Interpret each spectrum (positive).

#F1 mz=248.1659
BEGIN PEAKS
• 119.087(2%) <C9H11+>
• 131.086(2%) <C10H11+>
• 147.117(2%) <C11H15+>
• 157.101(2%) <C12H13+ (C3H9NO2 lost)>
• 161.097(3%) <C11H13O+ (C4H9NO lost)>
• 174.092(2%) <C11H12NO+ (C4H10O lost)>
• 175.075(2%)
• 189.093(2%) <C12H13O2+ (C3H9N lost)>
• 202.124(5%) <C13H16NO+ (C2H6O lost)>
• 203.069(2%)
• 203.108(3%) <C13H15O2+ (C2H7N lost)>
• 204.103(2%) <C12H14NO2+ (C3H8 lost)>
• 229.135(6%)
• 230.118(12%)
• 230.155(3%) <C15H20NO+ (H2O lost)>
• 231.117(5%)
• 231.151(7%)
• 248.167(100%) <C15H22NO2+ precursor>
END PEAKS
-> The ion is C15H22NO2+. Retention time: 4.0 min.

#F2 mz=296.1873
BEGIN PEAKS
• 59.050(5%) <C3H7O+>
• 84.082(8%) <C5H10N+>
• 120.082(5%) <C8H10N+>
• 124.076(7%) <C7H10NO+>
• 161.097(6%) <C11H13O+>
• 163.076(5%) <C10H11O2+>
• 189.091(6%)
• 204.102(5%)
• 232.098(8%)
• 234.113(6%) <C13H16NO3+ (C3H10O lost)>
• 236.093(6%)
• 250.108(8%)
• 277.120(6%)
• 278.104(15%)
• 278.141(13%)
• 278.176(6%) <C16H24NO3+ (H2O lost)>
• 279.136(8%)
• 296.188(100%) <C16H26NO4+ precursor>
END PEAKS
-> Tentative composition C16H26NO4+. Retention time: 4.0 min.

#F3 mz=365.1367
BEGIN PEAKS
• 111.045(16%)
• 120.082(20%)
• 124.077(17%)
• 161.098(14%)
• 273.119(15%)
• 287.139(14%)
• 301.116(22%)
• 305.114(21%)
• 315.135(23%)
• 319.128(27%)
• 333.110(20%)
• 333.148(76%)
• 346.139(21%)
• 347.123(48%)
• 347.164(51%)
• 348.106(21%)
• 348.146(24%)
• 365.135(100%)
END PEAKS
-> Likely metal adduct ion. Retention time: 4.0 min.

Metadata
Source given for the study: environmental samples
Material: algae extract 45% in marine DOM
Method: laboratory 12
Extract: PPL solid-phase extraction
Dataset: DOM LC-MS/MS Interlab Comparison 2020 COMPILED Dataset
